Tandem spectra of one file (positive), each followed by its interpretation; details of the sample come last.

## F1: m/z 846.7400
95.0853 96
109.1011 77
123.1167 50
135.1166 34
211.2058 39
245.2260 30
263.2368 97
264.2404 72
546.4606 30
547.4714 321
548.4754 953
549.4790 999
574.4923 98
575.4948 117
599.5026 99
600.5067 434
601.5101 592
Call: Composition C53H98NO6+; not identified further. The selected precursor is its M+2 isotope peak. Retention 1599 s.

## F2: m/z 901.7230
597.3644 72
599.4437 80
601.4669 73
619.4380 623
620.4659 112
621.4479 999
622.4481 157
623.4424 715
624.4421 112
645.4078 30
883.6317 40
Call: Composition C57H98NaO6+; not identified further. A better scan would help confirm this. Retention 1614 s.

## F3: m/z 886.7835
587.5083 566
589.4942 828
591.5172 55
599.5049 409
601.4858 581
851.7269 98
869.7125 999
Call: Ion formula probably C56H104NO6+. Some main peaks are unassigned, so the spectrum may be mixed. Retention 1642 s.

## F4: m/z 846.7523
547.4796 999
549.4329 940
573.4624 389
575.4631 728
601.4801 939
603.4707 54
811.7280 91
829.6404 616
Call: Ion formula probably C53H100NO6+. Some main peaks are unassigned, so the spectrum may be mixed. Retention 1625 s.

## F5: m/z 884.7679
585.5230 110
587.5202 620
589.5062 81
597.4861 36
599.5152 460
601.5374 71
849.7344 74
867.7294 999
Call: Composition C56H102NO6+; not identified further. Retention 1618 s.

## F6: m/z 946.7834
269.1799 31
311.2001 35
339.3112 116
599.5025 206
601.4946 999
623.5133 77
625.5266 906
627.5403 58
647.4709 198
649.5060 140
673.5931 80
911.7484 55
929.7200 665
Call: Composition C61H104NO6+; not identified further. Retention 1614 s.

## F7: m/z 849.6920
547.4325 115 C32H60NaO5+
567.4059 57
569.4161 999 C34H58NaO5+
570.3906 48
571.4366 44 C36H59O5+
593.4241 30
595.4271 117
599.5060 88
621.4514 732
622.4719 37
Call: Ion formula probably C53H94NaO6+. Retention 1601 s.

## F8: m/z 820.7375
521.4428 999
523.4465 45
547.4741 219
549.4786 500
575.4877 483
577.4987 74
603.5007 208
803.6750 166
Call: Composition C51H98NO6+; not identified further. Retention 1623 s.

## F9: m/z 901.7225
95.0853 15 C7H11+
109.1011 10
123.1165 10
263.2373 21 C18H31O+
303.2295 13 C18H32NaO2+
597.4881 10
599.5034 223 C39H67O4+
600.5076 27
601.5177 12
619.4703 17
621.4860 304
622.4892 43
623.5012 15
901.7251 999 precursor
Call: Ion formula probably C57H98NaO6+. Retention 1605 s.

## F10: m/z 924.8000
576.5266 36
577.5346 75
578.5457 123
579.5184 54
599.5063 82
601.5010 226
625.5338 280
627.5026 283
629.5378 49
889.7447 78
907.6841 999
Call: Composition C59H106NO6+; not identified further. Some main peaks are unassigned, so the spectrum may be mixed. Retention 1638 s.

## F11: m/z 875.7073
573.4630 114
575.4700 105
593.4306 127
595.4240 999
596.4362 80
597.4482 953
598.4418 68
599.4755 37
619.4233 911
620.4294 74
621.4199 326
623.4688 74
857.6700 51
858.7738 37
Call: Composition C55H96NaO6+; not identified further. A better scan would help confirm this. Some main peaks are unassigned, so the spectrum may be mixed. Retention 1610 s.

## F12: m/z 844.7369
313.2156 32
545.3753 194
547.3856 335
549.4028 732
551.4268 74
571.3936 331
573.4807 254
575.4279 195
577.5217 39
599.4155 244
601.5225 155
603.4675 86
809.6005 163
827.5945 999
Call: Ion formula probably C53H98NO6+. Some main peaks are unassigned, so the spectrum may be mixed. Retention 1614 s.

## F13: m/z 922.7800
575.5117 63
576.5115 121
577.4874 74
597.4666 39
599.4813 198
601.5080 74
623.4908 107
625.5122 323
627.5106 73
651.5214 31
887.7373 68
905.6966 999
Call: Ion formula probably C59H104NO6+. A better scan would help confirm this. Some main peaks are unassigned, so the spectrum may be mixed. Retention 1614 s.

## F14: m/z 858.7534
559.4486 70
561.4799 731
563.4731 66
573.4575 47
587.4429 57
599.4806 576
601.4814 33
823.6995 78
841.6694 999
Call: Ion formula probably C54H100NO6+. Some main peaks are unassigned, so the spectrum may be mixed. Retention 1616 s.

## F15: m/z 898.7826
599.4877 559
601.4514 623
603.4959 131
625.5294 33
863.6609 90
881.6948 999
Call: Ion formula probably C57H104NO6+. A better scan would help confirm this. Retention 1637 s.

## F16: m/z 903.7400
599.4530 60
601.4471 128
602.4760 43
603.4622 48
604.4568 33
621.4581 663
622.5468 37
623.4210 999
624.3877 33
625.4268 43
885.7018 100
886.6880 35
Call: Composition C57H100NaO6+; not identified further. A better scan would help confirm this. Some main peaks are unassigned, so the spectrum may be mixed. Retention 1633 s.

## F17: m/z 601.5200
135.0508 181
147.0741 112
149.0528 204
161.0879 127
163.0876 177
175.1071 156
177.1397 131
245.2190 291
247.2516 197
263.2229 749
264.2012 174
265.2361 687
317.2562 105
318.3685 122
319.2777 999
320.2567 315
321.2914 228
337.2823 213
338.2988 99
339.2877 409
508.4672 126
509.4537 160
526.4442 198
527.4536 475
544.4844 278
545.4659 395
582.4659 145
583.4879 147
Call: Ion formula probably C39H69O4+. A better scan would help confirm this. Some main peaks are unassigned, so the spectrum may be mixed. Retention 1636 s.

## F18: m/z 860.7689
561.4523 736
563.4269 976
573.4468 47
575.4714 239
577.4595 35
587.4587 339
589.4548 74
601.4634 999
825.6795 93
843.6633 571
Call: Ion formula probably C54H102NO6+. A better scan would help confirm this. Retention 1643 s.

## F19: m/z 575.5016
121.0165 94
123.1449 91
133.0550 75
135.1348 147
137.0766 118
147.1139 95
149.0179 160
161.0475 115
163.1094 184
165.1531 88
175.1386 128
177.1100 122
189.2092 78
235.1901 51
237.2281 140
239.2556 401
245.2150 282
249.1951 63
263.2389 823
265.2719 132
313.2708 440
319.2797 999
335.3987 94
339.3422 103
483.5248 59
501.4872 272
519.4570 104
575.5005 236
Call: Composition C37H67O4+; not identified further. A better scan would help confirm this. Some main peaks are unassigned, so the spectrum may be mixed. Retention 1633 s.

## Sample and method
Source: Homo sapiens
MS platform: LTQ Velos ETD
Run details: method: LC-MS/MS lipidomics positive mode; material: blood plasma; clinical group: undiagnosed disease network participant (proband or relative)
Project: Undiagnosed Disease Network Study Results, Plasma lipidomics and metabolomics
